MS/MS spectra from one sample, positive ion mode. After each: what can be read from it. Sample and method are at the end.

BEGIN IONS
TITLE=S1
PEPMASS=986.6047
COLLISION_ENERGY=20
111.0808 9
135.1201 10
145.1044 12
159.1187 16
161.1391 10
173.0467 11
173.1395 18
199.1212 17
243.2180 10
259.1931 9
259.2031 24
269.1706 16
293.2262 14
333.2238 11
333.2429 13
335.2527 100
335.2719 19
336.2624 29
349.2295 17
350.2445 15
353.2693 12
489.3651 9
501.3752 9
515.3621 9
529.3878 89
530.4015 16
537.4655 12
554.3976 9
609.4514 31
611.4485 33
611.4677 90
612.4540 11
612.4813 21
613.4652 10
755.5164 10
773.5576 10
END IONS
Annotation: Fragments with one fitting formula: 161.1391 C6H17N4O+. It comes off at 164 s.

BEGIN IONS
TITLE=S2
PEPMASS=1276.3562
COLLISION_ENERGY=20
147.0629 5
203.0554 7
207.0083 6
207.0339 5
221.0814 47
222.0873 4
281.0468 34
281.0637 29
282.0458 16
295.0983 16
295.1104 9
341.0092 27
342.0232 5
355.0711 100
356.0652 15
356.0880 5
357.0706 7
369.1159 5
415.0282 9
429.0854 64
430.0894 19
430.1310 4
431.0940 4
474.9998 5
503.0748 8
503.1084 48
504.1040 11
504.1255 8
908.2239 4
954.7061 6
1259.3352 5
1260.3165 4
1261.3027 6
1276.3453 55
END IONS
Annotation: Reads as siloxane background ion. It comes off at 531 s.

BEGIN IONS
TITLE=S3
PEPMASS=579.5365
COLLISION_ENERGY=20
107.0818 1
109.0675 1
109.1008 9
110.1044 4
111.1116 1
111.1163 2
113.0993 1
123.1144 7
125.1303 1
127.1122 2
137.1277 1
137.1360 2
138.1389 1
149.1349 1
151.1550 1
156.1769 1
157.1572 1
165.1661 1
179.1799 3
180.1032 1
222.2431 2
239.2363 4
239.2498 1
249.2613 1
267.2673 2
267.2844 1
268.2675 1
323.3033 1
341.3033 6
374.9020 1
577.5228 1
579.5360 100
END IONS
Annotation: Best ion formula, uncertain: C37H71O4+. This scan alone may not settle the call. It comes off at 259 s.
Peaks:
579.5360 C37H71O4+ (precursor)
341.3033 C21H41O3+
267.2673 C18H35O+
239.2363 C16H31O+
179.1799 C13H23+
157.1572 C10H21O+
127.1122 C8H15O+
111.1163 C8H15+
109.1008 C8H13+

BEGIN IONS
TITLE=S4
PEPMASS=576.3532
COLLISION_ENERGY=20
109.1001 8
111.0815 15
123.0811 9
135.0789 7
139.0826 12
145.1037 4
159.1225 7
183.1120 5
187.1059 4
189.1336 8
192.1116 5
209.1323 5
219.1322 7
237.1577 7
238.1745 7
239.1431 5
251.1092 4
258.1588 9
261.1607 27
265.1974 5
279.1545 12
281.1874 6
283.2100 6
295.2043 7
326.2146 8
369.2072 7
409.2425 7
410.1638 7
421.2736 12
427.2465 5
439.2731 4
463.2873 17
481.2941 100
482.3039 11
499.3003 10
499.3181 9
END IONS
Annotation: Best ion formula, uncertain: C32H50NO8+. It comes off at 24 s.
Peaks:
499.3003 C30H43O6+
481.2941 C30H41O5+
463.2873 C30H39O4+
427.2465 C26H35O5+
369.2072 C23H29O4+
295.2043 C21H27O+
281.1874 C20H25O+
265.1974 C20H25+
251.1092 C17H15O2+
239.1431 C17H19O+
209.1323 C16H17+
135.0789 C9H11O+
123.0811 C8H11O+
111.0815 C7H11O+
109.1001 C8H13+

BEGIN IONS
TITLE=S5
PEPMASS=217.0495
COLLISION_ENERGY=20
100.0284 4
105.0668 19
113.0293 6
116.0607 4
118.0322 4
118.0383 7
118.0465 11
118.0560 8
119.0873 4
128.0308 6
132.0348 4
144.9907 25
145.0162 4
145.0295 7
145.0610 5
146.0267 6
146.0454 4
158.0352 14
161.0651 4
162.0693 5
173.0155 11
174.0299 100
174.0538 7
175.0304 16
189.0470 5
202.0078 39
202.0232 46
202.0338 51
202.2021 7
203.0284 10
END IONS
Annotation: Best ion formula, uncertain: C12H9O4+. Some main peaks are unassigned, so the spectrum may be mixed. It comes off at 24 s.

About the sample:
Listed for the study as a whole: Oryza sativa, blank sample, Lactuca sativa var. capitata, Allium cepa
Mass spectrometer: Waters Xevo G2 Q-Tof
Sample metadata: organism: Cucumis melo var. cantalupo; cultivar: Panna; growth med: soil (promix and vermiculite); tissue: leaf, stem
Dataset: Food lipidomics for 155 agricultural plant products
